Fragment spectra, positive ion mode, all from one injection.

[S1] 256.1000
mz 256.1006 intensity 1000 "C12H18NO3S+ precursor", mz 232.9292 intensity 283, mz 228.1062 intensity 279 "C11H18NO2S+ loss of CO", mz 125.0963 intensity 266 "C8H13O+", mz 210.0947 intensity 263 "C11H16NOS+ loss of CH2O2", mz 140.0681 intensity 143, mz 84.9600 intensity 135, mz 204.9353 intensity 123, mz 93.0700 intensity 102 "C7H9+", mz 55.0183 intensity 83 "C3H3O+", mz 81.0699 intensity 82 "C6H9+", mz 182.0987 intensity 73, mz 195.8326 intensity 70, mz 186.1084 intensity 69, mz 181.9492 intensity 69, mz 174.8491 intensity 68, mz 232.1780 intensity 67, mz 176.9379 intensity 63
-> Ion formula C12H18NO3S+; adduct and structure open. A better scan would help confirm this. Estimated probability 0.93. Observed at 3.8 min.

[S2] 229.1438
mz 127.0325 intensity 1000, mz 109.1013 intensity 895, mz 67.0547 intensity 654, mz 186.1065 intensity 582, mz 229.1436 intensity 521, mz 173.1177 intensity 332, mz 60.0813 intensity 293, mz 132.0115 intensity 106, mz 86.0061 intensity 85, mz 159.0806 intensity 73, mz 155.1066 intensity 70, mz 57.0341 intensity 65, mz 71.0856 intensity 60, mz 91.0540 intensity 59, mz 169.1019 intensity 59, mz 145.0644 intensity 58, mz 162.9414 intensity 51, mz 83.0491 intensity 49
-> Likely formula C12H20O4 ([M+H]+, ion C12H21O4+). Observed at 4.0 min.

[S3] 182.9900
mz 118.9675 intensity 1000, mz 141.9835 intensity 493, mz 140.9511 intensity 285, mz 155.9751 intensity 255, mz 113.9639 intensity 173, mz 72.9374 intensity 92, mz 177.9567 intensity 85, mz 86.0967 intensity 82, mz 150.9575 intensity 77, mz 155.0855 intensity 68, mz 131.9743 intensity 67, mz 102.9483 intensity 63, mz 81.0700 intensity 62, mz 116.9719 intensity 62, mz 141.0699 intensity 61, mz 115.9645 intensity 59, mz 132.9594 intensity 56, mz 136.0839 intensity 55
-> Reads as inorganic or metal-containing ion. Estimated probability 0.80. Observed at 3.9 min.

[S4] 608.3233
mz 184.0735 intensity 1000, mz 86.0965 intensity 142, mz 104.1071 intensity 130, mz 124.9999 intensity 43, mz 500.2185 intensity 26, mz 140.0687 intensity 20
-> Tentative formulas, best first: C30H51NNaO8S+, score 0.27. Small ions: 104.1071 C5H14NO+, 86.0965 C5H12N+. Observed at 3.8 min.

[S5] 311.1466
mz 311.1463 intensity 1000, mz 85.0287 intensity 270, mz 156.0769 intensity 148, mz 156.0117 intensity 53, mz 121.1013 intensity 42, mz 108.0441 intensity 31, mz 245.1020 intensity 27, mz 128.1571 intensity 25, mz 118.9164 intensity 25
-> The ion at 156.0769 would be the monomer if this is a proton-bound dimer. Tentative formulas, best first: C12H19N6O4+, score 0.12. Small ions: 156.0769 C6H10N3O2+, 121.1013 C9H13+, 85.0287 C4H5O2+. Observed at 3.9 min.

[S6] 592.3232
mz 409.2565 intensity 1000 "C21H38NaO6+", mz 184.0734 intensity 697, mz 86.0967 intensity 598 "C5H12N+", mz 533.2498 intensity 336 "C23H43NaO10P+ loss of C3H9N", mz 146.9823 intensity 215 "C2H5NaO4P+", mz 104.1069 intensity 182 "C5H14NO+", mz 353.2306 intensity 86 "C18H34NaO5+", mz 592.3198 intensity 72 "C26H52NNaO10P+ precursor", mz 217.1225 intensity 53 "C14H17O2+", mz 331.0884 intensity 48, mz 216.0804 intensity 48 "C16H10N+", mz 229.1431 intensity 47 "C12H21O4+", mz 497.3789 intensity 45, mz 332.0708 intensity 43 "C7H20NNaO10P+", mz 55.0549 intensity 37, mz 65.0541 intensity 35
-> Tentatively the lipid LPC 18:1;O3 (C26H52NO10P, [M+Na]+). Estimated probability 0.53. Observed at 3.7 min.

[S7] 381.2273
mz 381.2278 intensity 1000 "C21H33O6+ precursor", mz 289.1803 intensity 935 "C18H25O3+ loss of C3H8O3", mz 137.0964 intensity 555 "C9H13O+", mz 235.1694 intensity 539 "C15H23O2+", mz 109.0650 intensity 479 "C7H9O+", mz 107.0857 intensity 475 "C8H11+", mz 125.0965 intensity 429 "C8H13O+", mz 93.0701 intensity 428 "C7H9+", mz 189.1121 intensity 395 "C9H17O4+", mz 81.0701 intensity 364 "C6H9+", mz 97.1014 intensity 348 "C7H13+", mz 119.0857 intensity 316 "C9H11+", mz 135.0804 intensity 294 "C9H11O+", mz 67.0547 intensity 279 "C5H7+", mz 79.0544 intensity 268 "C6H7+", mz 271.1690 intensity 251 "C18H23O2+", mz 109.1014 intensity 241 "C8H13+", mz 261.1854 intensity 229 "C17H25O2+"
-> Tentative composition C21H33O6+. Estimated probability 0.53. Observed at 3.8 min.

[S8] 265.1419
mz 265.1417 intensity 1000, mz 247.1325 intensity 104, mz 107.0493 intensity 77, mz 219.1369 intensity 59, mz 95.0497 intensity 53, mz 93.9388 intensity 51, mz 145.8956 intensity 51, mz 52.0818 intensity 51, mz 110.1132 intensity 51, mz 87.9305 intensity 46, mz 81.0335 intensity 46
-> Tentative composition C13H22NaO4+. This ion alone may not settle the call. Observed at 4.0 min.

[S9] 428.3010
mz 410.2902 intensity 1000 "C23H40NO5+ loss of H2O", mz 368.2798 intensity 694 "C21H38NO4+ loss of C2H4O2", mz 276.2328 intensity 463 "C18H30NO+", mz 294.2437 intensity 228 "C18H32NO2+", mz 259.2061 intensity 186, mz 318.2436 intensity 121 "C20H32NO2+", mz 392.2800 intensity 113 "C23H38NO4+ loss of 2 H2O", mz 71.0860 intensity 108 "C5H11+", mz 277.2147 intensity 96, mz 428.3032 intensity 84 "C23H42NO6+ precursor", mz 411.2963 intensity 76, mz 60.0449 intensity 62 "C2H6NO+", mz 161.1326 intensity 62 "C12H17+", mz 67.0545 intensity 57 "C5H7+", mz 121.1024 intensity 57, mz 81.0705 intensity 55 "C6H9+", mz 163.1128 intensity 54 "C11H15O+", mz 231.2133 intensity 53
-> Likely formula C23H41NO6 ([M+H]+, ion C23H42NO6+). Estimated probability 0.70. Observed at 3.9 min.

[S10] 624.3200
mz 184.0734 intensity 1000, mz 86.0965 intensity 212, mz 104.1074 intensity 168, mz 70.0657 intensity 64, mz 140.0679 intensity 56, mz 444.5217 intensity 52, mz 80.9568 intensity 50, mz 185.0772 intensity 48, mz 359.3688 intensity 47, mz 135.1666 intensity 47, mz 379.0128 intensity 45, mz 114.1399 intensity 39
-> Small ions: 104.1074 C5H14NO+, 86.0965 C5H12N+, 70.0657 C4H8N+. Observed at 3.7 min.

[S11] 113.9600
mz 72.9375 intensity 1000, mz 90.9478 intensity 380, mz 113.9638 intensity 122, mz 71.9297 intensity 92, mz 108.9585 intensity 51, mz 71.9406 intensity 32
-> Reads as inorganic or metal-containing ion. Estimated probability 0.80. Observed at 4.0 min.

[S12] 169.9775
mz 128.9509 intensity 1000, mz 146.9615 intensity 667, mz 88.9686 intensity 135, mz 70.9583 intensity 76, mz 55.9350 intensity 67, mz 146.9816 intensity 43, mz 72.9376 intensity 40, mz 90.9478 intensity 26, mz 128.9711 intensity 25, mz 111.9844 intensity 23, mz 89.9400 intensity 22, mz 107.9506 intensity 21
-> Reads as inorganic or metal-containing ion. Estimated probability 0.80. Observed at 3.7 min.

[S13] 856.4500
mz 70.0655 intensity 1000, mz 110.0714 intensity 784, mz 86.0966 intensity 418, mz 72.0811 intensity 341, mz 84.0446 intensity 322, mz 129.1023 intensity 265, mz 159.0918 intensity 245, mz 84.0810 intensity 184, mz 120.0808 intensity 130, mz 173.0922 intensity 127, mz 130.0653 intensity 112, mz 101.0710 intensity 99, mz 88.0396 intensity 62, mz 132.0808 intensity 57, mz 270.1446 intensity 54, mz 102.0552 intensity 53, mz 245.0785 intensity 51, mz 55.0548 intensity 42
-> Small ions: 173.0922 C7H13N2O3+, 159.0918 C10H11N2+, 132.0808 C9H10N+, 130.0653 C9H8N+, 129.1023 C6H13N2O+, 120.0808 C8H10N+, 110.0714 C5H8N3+, 102.0552 C4H8NO2+, 101.0710 C4H9N2O+, 88.0396 C3H6NO2+, 86.0966 C5H12N+, 84.0810 C5H10N+, 84.0446 C4H6NO+, 72.0811 C4H10N+, 70.0655 C4H8N+. Observed at 4.0 min.

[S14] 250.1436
mz 250.1441 intensity 1000 "C14H20NO3+ precursor", mz 109.0650 intensity 438 "C7H9O+", mz 226.9543 intensity 434, mz 81.0702 intensity 297 "C6H9+", mz 208.9439 intensity 256, mz 168.0658 intensity 225 "C8H10NO3+ loss of C6H10", mz 140.0705 intensity 175 "C7H10NO2+", mz 204.1387 intensity 170 "C13H18NO+ loss of CH2O2", mz 203.9390 intensity 168, mz 185.9277 intensity 139, mz 93.0700 intensity 65 "C7H9+", mz 79.0544 intensity 60 "C6H7+", mz 91.0540 intensity 42 "C7H7+", mz 119.0851 intensity 41 "C9H11+", mz 107.0490 intensity 39 "C7H7O+", mz 107.0853 intensity 39 "C8H11+", mz 115.0398 intensity 38 "C5H7O3+", mz 71.0129 intensity 37 "C3H3O2+"
-> Ion formula C14H20NO3+; adduct and structure open. A better scan would help confirm this. Estimated probability 0.95. Observed at 4.0 min.

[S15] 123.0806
mz 123.0806 intensity 1000 "C8H11O+ precursor", mz 72.9375 intensity 389, mz 95.0856 intensity 221 "C7H11+ loss of CO", mz 81.0701 intensity 185 "C6H9+ loss of C2H2O", mz 67.0547 intensity 160 "C5H7+ loss of C3H4O", mz 79.0181 intensity 136 "C5H3O+ loss of C3H8", mz 90.9479 intensity 132, mz 95.0491 intensity 118 "C6H7O+ loss of C2H4", mz 79.0545 intensity 85 "C6H7+ loss of C2H4O", mz 88.0233 intensity 54, mz 100.0245 intensity 51, mz 105.0700 intensity 50 "C8H9+ loss of H2O", mz 93.0700 intensity 49 "C7H9+ loss of CH2O", mz 56.9653 intensity 48, mz 113.9638 intensity 46, mz 99.9481 intensity 40, mz 55.9350 intensity 39, mz 91.0542 intensity 39 "C7H7+ loss of CH4O"
-> Likely formula C8H10O ([M+H]+, ion C8H11O+). Estimated probability 0.98. Observed at 3.9 min.

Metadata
Source: Mus musculus
MS platform: Q Exactive
Study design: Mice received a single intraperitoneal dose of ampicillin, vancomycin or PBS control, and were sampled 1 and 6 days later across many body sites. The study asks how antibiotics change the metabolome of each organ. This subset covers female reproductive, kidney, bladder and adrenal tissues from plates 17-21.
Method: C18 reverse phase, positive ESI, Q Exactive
Extract: methanol-water (1:1)
Material: kidney
Sex: female
Title: ABX 3D Mouse Plates 17-21
